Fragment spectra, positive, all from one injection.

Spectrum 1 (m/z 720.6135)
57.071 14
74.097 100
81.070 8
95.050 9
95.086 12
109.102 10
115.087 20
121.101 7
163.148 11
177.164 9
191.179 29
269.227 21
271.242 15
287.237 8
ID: Tentative composition C44H82NO6+. This ion alone may not settle the call. Estimated probability 0.78. Eluted at 681 s.

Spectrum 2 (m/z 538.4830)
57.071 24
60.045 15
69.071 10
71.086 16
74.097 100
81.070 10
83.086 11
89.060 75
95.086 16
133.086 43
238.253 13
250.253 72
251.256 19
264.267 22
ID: Fragment formulas: 250.253 C17H32N+, 74.097 C4H12N+, 57.071 C4H9+. Tentative composition C33H64NO4+. Estimated probability 0.83. Eluted at 682 s.

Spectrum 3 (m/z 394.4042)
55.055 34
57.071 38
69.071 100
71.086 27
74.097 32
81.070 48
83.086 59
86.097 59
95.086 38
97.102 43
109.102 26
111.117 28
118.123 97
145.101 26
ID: Assigned ions: 118.123 C6H16NO+, 86.097 C5H12N+, 69.071 C5H9+. Tentative composition C26H52NO+. Estimated probability 0.65. Eluted at 683 s.

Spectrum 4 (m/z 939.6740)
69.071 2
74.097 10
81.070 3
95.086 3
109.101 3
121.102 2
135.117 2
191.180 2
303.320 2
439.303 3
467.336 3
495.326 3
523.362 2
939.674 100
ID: By mass alone: 109.101 C8H13+, 95.086 C7H11+, 81.070 C6H9+. Eluted at 684 s.

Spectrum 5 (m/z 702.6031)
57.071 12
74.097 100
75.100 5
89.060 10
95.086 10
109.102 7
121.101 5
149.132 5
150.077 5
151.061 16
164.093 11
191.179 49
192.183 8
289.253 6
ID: Tentative composition C44H80NO5+. Estimated probability 0.82. Eluted at 687 s.

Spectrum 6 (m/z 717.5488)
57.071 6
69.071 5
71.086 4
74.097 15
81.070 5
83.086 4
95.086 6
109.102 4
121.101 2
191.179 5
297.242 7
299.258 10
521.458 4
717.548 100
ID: C38H78NaO10+; most likely C38H78O10 as [M+Na]+. No structure assigned. Likely class: Organooxygen compounds. This ion alone may not settle the call. Estimated probability 0.90. Eluted at 687 s.

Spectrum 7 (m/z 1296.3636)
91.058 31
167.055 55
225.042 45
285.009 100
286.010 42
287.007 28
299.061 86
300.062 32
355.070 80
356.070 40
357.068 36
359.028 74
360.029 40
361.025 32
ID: Likely siloxane background ion. Estimated probability 0.95. Eluted at 687 s.

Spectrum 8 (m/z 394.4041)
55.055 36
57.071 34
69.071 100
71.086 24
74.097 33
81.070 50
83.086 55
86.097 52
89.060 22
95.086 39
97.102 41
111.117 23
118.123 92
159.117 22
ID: Fragment formulas: 118.123 C6H16NO+, 83.086 C6H11+, 69.071 C5H9+. Tentative composition C26H52NO+. Estimated probability 0.65. Eluted at 689 s.

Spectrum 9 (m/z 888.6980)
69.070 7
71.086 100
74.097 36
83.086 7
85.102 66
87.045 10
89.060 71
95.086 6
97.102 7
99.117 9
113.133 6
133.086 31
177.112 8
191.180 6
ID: By mass alone: 99.117 C7H15+, 89.060 C4H9O2+, 87.045 C4H7O2+, 85.102 C6H13+, 83.086 C6H11+. Possible markers: 89.060 (polyethylene glycol unit). Eluted at 689 s.

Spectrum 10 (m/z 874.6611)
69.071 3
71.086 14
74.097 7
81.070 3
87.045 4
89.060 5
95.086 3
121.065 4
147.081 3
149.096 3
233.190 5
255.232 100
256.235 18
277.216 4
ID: Tentative composition C48H92NO12+. This ion alone may not settle the call. Estimated probability 0.67. Eluted at 689 s.

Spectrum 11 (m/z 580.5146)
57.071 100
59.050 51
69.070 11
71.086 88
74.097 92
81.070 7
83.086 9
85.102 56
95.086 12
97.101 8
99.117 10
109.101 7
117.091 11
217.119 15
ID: Composition C32H70NO7+; not identified further. Likely class: Organooxygen compounds. A better scan would help confirm this. Estimated probability 0.93. Eluted at 690 s.

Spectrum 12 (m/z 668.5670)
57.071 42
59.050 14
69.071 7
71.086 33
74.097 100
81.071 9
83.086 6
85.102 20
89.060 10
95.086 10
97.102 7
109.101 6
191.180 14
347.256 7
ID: Composition C36H78NO9+; not identified further. Likely class: Organooxygen compounds. A better scan would help confirm this. Estimated probability 0.92. Eluted at 691 s.

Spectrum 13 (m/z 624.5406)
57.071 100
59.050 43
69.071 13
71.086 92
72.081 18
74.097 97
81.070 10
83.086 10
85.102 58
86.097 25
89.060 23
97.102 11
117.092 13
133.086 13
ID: Main product ions: 71.086 C5H11+, 57.071 C4H9+. Tentative composition C34H74NO8+. Estimated probability 0.70. Eluted at 691 s.

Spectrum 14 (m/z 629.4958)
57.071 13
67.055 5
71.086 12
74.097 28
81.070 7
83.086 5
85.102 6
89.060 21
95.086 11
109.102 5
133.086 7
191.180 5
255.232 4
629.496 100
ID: By mass alone: 95.086 C7H11+, 89.060 C4H9O2+, 85.102 C6H13+, 81.070 C6H9+, 71.086 C5H11+. Possible markers: 89.060 (polyethylene glycol unit). Eluted at 692 s.

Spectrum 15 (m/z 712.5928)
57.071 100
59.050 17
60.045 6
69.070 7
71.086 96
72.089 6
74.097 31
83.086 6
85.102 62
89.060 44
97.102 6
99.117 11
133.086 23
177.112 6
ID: Composition C38H82NO10+; not identified further. Likely class: Organooxygen compounds. A better scan would help confirm this. Estimated probability 0.95. Eluted at 693 s.

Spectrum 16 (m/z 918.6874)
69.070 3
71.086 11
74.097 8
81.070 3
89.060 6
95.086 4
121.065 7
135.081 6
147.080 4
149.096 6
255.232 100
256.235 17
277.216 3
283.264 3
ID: By mass alone: 149.096 C10H13O+, 135.081 C9H11O+, 121.065 C8H9O+, 89.060 C4H9O2+. Eluted at 693 s.

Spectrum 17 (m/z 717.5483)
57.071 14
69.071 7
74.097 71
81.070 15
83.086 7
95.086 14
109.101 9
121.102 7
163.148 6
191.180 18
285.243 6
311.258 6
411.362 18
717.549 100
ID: Tentative composition C38H78NaO10+. This ion alone may not settle the call. Estimated probability 0.66. Eluted at 694 s.

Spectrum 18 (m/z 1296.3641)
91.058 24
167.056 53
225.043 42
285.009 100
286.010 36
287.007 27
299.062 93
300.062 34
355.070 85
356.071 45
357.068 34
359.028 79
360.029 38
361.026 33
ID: Likely siloxane background ion. Estimated probability 0.95. Eluted at 694 s.

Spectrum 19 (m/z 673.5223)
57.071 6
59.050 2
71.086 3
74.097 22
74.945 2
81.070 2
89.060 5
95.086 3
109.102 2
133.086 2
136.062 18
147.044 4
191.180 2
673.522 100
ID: Tentative composition C36H74NaO9+. This ion alone may not settle the call. Eluted at 694 s.

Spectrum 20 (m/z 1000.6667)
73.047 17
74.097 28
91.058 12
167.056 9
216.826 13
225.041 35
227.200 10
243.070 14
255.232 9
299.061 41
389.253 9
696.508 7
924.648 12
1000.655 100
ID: Not annotated. Eluted at 694 s.

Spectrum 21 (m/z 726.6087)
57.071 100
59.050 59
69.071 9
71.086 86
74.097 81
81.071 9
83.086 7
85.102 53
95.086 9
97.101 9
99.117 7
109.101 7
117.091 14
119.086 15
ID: By mass alone: 119.086 C9H11+, 117.091 C6H13O2+, 97.101 C7H13+, 95.086 C7H11+, 85.102 C6H13+. Eluted at 695 s.

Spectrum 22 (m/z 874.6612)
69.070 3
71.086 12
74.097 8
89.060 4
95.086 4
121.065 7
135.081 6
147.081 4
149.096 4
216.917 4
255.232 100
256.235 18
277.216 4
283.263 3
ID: Tentative composition C48H92NO12+. This ion alone may not settle the call. Estimated probability 0.64. Eluted at 695 s.

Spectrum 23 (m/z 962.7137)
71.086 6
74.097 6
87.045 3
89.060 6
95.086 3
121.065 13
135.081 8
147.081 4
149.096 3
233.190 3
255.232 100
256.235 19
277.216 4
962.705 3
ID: By mass alone: 135.081 C9H11O+, 121.065 C8H9O+, 89.060 C4H9O2+, 74.097 C4H12N+. Eluted at 696 s.

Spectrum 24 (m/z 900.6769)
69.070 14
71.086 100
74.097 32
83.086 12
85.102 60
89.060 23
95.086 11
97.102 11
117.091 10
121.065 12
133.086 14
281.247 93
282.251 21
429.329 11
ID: By mass alone: 121.065 C8H9O+, 97.102 C7H13+, 89.060 C4H9O2+, 85.102 C6H13+, 83.086 C6H11+. Possible markers: 89.060 (polyethylene glycol unit). Eluted at 699 s.

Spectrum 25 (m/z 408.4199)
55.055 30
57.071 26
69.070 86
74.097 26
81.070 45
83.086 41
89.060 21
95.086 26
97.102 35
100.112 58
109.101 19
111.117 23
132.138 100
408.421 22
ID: Fragment formulas: 132.138 C7H18NO+, 100.112 C6H14N+, 81.070 C6H9+, 69.070 C5H9+. Tentative composition C27H54NO+. Estimated probability 0.51. Eluted at 700 s.

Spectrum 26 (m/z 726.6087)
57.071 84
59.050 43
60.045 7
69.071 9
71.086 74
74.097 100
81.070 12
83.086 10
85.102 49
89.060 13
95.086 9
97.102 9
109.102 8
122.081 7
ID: By mass alone: 95.086 C7H11+, 89.060 C4H9O2+, 85.102 C6H13+, 83.086 C6H11+, 81.070 C6H9+. Eluted at 701 s.

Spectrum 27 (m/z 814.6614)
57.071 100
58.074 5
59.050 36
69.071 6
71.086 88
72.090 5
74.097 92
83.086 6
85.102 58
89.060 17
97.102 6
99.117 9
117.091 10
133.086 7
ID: Tentative composition C43H92NO12+. The call may need more than this one scan. Estimated probability 0.59. Eluted at 701 s.

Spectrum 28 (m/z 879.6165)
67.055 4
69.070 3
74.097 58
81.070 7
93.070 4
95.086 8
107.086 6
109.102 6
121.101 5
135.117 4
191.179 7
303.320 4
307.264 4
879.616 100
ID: By mass alone: 109.102 C8H13+, 107.086 C8H11+, 95.086 C7H11+, 93.070 C7H9+, 81.070 C6H9+. Eluted at 702 s.

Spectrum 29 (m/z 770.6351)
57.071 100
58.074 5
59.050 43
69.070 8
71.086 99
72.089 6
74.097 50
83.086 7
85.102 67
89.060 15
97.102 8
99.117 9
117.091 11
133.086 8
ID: Peaks explained: 85.102 C6H13+, 71.086 C5H11+, 57.071 C4H9+. Tentative composition C41H88NO11+. Estimated probability 0.77. Eluted at 702 s.

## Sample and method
Source given for the study: environmental samples
MS platform: Q Exactive HF
Preparation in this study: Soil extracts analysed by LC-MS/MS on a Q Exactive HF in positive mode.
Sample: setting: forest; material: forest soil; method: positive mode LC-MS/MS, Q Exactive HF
Study: Tuebingen Forest Soil Meta-Metabolome
